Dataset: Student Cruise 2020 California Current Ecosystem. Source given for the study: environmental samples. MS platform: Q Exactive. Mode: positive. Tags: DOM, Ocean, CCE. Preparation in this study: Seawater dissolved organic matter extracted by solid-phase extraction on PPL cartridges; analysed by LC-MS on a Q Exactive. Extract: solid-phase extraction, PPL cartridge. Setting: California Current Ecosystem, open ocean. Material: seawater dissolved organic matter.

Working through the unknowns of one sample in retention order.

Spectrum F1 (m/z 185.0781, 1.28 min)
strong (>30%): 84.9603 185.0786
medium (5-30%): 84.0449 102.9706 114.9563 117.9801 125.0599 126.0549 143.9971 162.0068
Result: Ion formula probably C7H14NaO4+. This spectrum alone may not be enough to confirm it.

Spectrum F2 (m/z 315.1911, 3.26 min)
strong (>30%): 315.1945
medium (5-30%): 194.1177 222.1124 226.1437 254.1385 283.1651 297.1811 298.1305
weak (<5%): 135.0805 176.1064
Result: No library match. No confident formula. Mass differences fit H2O to 297.1811, CH4O to 283.1651. Small ions: 135.0805 C9H11O+.

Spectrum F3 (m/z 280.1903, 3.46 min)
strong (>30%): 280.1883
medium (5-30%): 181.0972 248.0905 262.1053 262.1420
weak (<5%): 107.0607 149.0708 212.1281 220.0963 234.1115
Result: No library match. No confident formula. Mass differences fit C5H8 to 212.1281.

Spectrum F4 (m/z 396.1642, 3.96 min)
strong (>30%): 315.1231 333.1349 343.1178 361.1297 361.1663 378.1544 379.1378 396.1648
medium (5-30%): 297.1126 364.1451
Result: Ion formula C19H26NO8+; adduct and structure open.
Peak assignments: 396.1648: C19H26NO8+ precursor; 361.1297: C19H21O7+ (H2O + NH3 lost); 343.1178: C19H19O6+ (2 H2O + NH3 lost); 333.1349: C18H21O6+ (CH5NO2 lost); 315.1231: C18H19O5+ (CH7NO3 lost); 297.1126: C18H17O4+ (CH9NO4 lost)

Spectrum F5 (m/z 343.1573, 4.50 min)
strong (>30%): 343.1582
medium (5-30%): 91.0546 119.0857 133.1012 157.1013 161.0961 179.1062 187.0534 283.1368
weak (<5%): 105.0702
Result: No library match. No confident formula. Mass differences fit C2H4O2 to 283.1368. Small ions: 161.0961 C11H13O+, 157.1013 C12H13+, 133.1012 C10H13+, 119.0857 C9H11+, 105.0702 C8H9+, 91.0546 C7H7+.

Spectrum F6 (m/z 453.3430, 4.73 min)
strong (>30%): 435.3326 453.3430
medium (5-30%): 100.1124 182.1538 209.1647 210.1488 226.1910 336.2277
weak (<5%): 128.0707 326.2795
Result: Ion formula C24H45N4O4+; adduct and structure open. Likely class: Lactams.
Peak assignments: 453.3430: C24H45N4O4+ precursor; 226.1910: C12H24N3O+; 210.1488: C12H20NO2+; 209.1647: C12H21N2O+; 182.1538: C11H20NO+; 128.0707: C6H10NO2+; 100.1124: C6H14N+

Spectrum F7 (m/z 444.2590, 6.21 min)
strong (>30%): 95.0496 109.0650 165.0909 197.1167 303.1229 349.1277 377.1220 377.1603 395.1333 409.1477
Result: Likely formula C22H34O8 ([M+NH4]+, ion C22H38NO8+). Much of the strong signal is not assigned to this ion.

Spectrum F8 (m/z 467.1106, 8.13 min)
strong (>30%): 79.0548 81.0704 91.0547 93.0702 105.0702 119.0857 131.0855 143.0854 145.1011 467.1103
Result: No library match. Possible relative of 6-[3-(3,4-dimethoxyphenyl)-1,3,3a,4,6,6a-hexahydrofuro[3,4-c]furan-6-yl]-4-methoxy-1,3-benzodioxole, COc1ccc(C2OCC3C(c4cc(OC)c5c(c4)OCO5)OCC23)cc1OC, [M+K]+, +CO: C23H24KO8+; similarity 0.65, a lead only. No confident formula. Small ions: 145.1011 C11H13+, 143.0854 C11H11+, 131.0855 C10H11+, 119.0857 C9H11+, 105.0702 C8H9+, 93.0702 C7H9+, 91.0547 C7H7+, 81.0704 C6H9+, 79.0548 C6H7+.

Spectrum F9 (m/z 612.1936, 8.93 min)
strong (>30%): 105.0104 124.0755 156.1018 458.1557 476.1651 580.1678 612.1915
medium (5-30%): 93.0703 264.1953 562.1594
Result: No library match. No confident formula. Small ions: 156.1018 C8H14NO2+, 124.0755 C7H10NO+, 93.0703 C7H9+.

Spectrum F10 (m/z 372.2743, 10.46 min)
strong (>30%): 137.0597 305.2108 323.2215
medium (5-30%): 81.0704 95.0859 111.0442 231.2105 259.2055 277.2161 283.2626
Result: Likely formula C20H34O5 ([M+NH4]+, ion C20H38NO5+).
Peak assignments: 323.2215: C19H31O4+ (CH7NO lost); 277.2161: C18H29O2+ (C2H9NO3 lost); 259.2055: C18H27O+ (C2H11NO4 lost); 231.2105: C17H27+ (C3H11NO5 lost); 137.0597: C8H9O2+; 111.0442: C6H7O2+; 95.0859: C7H11+; 81.0704: C6H9+
Structure candidates for C20H34O5 [M+NH4]+, most likely first: COC(=O)CCCCCCCCCCCCC1(O)OC(=O)C(C)=C1C, p=0.08; COC1(CCCCCCCCCCCCC(=O)O)OC(=O)C(C)=C1C (in silico), p=0.07; other, p=0.85

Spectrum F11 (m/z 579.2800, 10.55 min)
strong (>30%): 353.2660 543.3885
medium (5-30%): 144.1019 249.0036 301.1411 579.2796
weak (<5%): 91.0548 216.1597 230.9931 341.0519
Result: Ion formula probably C25H48NaO11S+.

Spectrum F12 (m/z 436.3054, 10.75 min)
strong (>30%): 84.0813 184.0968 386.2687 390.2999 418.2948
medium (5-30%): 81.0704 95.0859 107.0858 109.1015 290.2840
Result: Ion formula C25H42NO5+; adduct and structure open.
Peak assignments: 386.2687: C24H36NO3+ (CH6O2 lost); 290.2840: C20H36N+ (C5H6O5 lost); 184.0968: C9H14NO3+; 109.1015: C8H13+; 107.0858: C8H11+; 95.0859: C7H11+; 84.0813: C5H10N+; 81.0704: C6H9+

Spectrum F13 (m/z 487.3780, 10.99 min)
strong (>30%): 97.1017 109.1015 123.1170 275.1639 487.3740
medium (5-30%): 81.0704 83.0861 95.0859 179.1793 203.1062
Result: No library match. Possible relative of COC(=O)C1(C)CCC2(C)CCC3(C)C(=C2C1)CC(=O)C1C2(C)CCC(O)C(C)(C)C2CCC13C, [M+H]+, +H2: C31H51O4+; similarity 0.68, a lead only. Tentative formulas, best first: C31H51O4+, score 0.82. Under C31H51O4+: peaks explained: 275.1639 C17H23O3+, 203.1062 C13H15O2+, 179.1793 C13H23+, 123.1170 C9H15+, 109.1015 C8H13+, 97.1017 C7H13+, 95.0859 C7H11+, 83.0861 C6H11+, 81.0704 C6H9+.

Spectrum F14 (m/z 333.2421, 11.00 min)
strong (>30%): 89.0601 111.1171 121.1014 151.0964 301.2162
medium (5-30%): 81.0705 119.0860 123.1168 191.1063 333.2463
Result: Likely formula C21H32O3 ([M+H]+, ion C21H33O3+).
Peak assignments: 333.2463: C21H33O3+ precursor; 301.2162: C20H29O2+ (CH4O lost); 191.1063: C12H15O2+ (C9H18O lost); 123.1168: C9H15+; 121.1014: C9H13+; 119.0860: C9H11+; 111.1171: C8H15+; 81.0705: C6H9+
